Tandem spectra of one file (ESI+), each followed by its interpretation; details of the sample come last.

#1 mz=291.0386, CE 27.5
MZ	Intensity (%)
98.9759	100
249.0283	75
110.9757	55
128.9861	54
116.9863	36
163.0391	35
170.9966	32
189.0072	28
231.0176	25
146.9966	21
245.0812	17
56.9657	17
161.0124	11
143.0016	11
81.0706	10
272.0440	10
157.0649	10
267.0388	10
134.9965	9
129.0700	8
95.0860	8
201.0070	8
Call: Reads as calcium adduct ion (CaC9H15O8+).

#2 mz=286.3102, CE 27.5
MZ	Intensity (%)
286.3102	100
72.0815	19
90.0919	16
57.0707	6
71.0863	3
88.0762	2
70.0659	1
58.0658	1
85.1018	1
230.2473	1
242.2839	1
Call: Likely formula C18H40NO ([M]+, ion C18H40NO+). Likely class: Organonitrogen compounds.
Ranked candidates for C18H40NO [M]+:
  2-hydroxyethyl-dimethyl-tetradecylazanium, CCCCCCCCCCCCCC[N+](C)(C)CCO (0.48)
  none of these (0.52)

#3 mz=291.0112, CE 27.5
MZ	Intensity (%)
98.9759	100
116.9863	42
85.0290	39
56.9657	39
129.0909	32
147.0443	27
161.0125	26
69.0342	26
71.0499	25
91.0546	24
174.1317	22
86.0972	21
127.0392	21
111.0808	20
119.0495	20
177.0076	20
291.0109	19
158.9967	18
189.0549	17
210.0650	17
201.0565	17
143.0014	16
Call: Low-mass fragments fit 85.0290 C4H5O2+.

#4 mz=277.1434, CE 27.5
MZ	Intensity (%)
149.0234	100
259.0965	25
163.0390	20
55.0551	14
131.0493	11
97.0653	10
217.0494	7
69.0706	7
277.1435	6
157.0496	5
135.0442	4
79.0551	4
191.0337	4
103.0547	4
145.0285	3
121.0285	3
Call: Assigned ions: 163.0390 C9H7O3+, 149.0234 C8H5O3+, 131.0493 C9H7O+, 55.0551 C4H7+. Likely formula C16H20O4 ([M+H]+, ion C16H21O4+).
Ranked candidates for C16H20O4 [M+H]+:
  2-O-but-2-enyl 1-O-butyl benzene-1,2-dicarboxylate, CC=CCOC(=O)c1ccccc1C(=O)OCCCC (0.06)
  1-O-butyl 2-O-cyclobutyl benzene-1,2-dicarboxylate, CCCCOC(=O)c1ccccc1C(=O)OC1CCC1 (0.05)
  none of these (0.89)

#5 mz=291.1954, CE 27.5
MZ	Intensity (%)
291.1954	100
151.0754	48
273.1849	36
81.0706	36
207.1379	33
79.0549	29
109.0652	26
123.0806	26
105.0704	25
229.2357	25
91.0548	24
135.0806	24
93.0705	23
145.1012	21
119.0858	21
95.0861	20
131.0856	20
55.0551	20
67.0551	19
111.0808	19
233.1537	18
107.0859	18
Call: Neutral losses: H2O to 273.1849. Low-mass fragments fit 145.1012 C11H13+, 135.0806 C9H11O+, 123.0806 C8H11O+, 119.0858 C9H11+, 109.0652 C7H9O+, 105.0704 C8H9+, 93.0705 C7H9+, 91.0548 C7H7+. Often a marker: 91.0548 (benzyl or tropylium); isomers are possible.

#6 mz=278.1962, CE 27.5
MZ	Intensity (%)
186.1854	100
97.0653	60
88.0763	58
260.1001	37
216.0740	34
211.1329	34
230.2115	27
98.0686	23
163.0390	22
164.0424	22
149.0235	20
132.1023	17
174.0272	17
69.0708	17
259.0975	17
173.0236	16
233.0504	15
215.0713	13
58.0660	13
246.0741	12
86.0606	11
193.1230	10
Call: Best ion formula, uncertain: C13H28NO5+.

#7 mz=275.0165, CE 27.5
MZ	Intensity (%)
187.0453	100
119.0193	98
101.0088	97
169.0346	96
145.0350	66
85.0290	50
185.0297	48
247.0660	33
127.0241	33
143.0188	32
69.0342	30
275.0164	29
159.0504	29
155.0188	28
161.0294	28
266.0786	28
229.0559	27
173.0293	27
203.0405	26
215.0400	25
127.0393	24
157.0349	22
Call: Low-mass fragments fit 85.0290 C4H5O2+.

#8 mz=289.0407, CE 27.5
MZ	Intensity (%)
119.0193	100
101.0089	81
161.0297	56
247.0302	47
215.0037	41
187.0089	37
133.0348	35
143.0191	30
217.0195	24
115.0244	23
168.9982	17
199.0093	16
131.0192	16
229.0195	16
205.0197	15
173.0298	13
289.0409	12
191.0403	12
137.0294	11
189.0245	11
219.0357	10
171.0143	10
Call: Neutral losses: C2H2O to 247.0302, C2H4O2 to 229.0195.

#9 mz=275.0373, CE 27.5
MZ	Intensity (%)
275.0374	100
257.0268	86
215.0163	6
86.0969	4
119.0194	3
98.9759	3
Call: Neutral losses: H2O to 257.0268. Candidate ion formulas, none certain: C8H12NaO9+ (score 0.72, explains 51%). The first would be C8H12O9 as [M+Na]+.

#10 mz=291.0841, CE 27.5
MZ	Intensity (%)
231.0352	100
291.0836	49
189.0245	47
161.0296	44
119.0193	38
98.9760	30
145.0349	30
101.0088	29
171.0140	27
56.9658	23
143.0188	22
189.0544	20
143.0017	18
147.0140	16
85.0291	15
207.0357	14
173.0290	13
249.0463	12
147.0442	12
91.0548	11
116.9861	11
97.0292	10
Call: Low-mass fragments fit 91.0548 C7H7+, 85.0291 C4H5O2+.

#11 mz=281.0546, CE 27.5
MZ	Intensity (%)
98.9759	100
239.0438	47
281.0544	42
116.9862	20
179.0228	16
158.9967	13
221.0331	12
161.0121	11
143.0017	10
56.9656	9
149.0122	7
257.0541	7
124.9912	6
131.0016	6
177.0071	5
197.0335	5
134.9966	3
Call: Reads as calcium adduct ion (CaC8H17O8+).

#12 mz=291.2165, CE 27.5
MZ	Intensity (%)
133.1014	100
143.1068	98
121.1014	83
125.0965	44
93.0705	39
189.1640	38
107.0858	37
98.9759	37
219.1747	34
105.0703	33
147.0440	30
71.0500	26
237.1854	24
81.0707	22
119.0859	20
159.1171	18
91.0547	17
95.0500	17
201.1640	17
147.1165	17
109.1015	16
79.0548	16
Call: Neutral losses: 3 H2O to 237.1854. Peaks explained: 143.1068 C8H15O2+, 133.1014 C10H13+. Likely formula C15H30O5 ([M+H]+, ion C15H31O5+). Likely class: Prenol lipids.

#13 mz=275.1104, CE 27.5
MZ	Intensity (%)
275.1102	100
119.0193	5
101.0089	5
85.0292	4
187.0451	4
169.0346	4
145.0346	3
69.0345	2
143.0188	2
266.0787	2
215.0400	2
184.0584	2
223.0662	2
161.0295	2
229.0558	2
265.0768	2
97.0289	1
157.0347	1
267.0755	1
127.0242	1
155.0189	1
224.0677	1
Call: Low-mass fragments fit 97.0289 C5H5O2+.

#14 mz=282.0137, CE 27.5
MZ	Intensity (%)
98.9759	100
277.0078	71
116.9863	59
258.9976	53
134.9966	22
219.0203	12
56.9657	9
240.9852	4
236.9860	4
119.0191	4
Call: Reads as calcium adduct ion (CaC6H12NO9+).

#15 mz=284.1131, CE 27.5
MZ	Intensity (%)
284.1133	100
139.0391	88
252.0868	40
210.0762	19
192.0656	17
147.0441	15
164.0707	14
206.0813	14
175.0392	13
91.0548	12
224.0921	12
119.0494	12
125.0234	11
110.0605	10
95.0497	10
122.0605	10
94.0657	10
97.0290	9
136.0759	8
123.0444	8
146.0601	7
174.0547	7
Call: Neutral losses: CH4O to 252.0868, C2H4O2 to 224.0921, C6H10O5 to 122.0605. Best ion formula, uncertain: C13H18NO6+.

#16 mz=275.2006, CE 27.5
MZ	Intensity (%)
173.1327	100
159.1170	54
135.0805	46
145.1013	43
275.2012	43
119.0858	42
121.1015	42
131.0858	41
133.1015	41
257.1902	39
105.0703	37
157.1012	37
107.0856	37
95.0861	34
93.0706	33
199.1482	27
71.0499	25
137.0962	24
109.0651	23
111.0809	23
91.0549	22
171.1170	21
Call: Neutral losses: H2O to 257.1902. Low-mass fragments fit 173.1327 C13H17+, 159.1170 C12H15+, 145.1013 C11H13+, 135.0805 C9H11O+, 133.1015 C10H13+, 131.0858 C10H11+, 121.1015 C9H13+, 119.0858 C9H11+.

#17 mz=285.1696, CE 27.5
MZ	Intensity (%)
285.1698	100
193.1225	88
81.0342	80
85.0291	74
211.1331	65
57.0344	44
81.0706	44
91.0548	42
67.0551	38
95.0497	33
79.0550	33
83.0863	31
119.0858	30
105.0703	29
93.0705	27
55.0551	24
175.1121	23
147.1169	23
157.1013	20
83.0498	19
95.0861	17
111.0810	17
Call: Fragments: 211.1331 C12H19O3+, 193.1225 C12H17O2+, 85.0291 C4H5O2+, 81.0342 C5H5O+. Likely formula C15H24O5 ([M+H]+, ion C15H25O5+). Likely class: Fatty Acyls.
Ranked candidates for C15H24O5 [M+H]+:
  O=C(CCCCCCCc1ccco1)OCC(O)CO (in silico) (0.11)
  CCC=CCC1C(=O)CCC1CC(=O)OCC(O)CO (0.10)
  none of these (0.79)

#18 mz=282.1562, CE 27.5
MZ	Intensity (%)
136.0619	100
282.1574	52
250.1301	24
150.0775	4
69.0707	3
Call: Neutral losses: CH4O to 250.1301. Likely formula C12H19N5O3 ([M+H]+, ion C12H20N5O3+).

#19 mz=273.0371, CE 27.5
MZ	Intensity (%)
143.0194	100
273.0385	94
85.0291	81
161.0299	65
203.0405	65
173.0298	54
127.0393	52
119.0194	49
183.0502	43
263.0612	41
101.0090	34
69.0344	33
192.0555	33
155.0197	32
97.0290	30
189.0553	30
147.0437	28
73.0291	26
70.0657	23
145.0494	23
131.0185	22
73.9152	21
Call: Low-mass fragments fit 127.0393 C6H7O3+, 97.0290 C5H5O2+, 85.0291 C4H5O2+, 70.0657 C4H8N+. Often a marker: 70.0657 (proline immonium); isomers are possible.

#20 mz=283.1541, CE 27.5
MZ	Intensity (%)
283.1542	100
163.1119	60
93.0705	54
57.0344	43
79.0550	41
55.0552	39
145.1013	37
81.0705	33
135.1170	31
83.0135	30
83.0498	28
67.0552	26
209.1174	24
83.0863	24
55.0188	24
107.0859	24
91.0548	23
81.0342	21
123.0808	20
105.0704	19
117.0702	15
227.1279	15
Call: Likely formula C15H22O5 ([M+H]+, ion C15H23O5+).

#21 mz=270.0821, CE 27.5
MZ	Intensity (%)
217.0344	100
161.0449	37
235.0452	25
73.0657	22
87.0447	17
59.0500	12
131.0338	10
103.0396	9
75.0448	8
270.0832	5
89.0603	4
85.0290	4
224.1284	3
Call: Neutral losses: H2O + NH3 to 235.0452. Fragments: 235.0452 C8H11O8+, 217.0344 C8H9O7+, 161.0449 C6H9O5+, 73.0657 C4H9O+. Likely formula C8H12O9 ([M+NH4]+, ion C8H16NO9+).

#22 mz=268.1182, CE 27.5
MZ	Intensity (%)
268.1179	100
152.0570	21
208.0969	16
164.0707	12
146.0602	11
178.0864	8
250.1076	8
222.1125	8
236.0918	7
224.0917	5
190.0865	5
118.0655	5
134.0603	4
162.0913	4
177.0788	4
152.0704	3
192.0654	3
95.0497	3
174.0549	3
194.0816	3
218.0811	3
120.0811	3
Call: Neutral losses: H2O to 250.1076, CH4O to 236.0918, CH2O2 to 222.1125, C2H4O2 to 208.0969. Likely formula C13H17NO5 ([M+H]+, ion C13H18NO5+).

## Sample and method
Source given for the study: Gardenia jasminoides
Instrument: Q Exactive
Title: Reference metabolome of Gardenia jasminoides, several tissues, redundant spectra removed
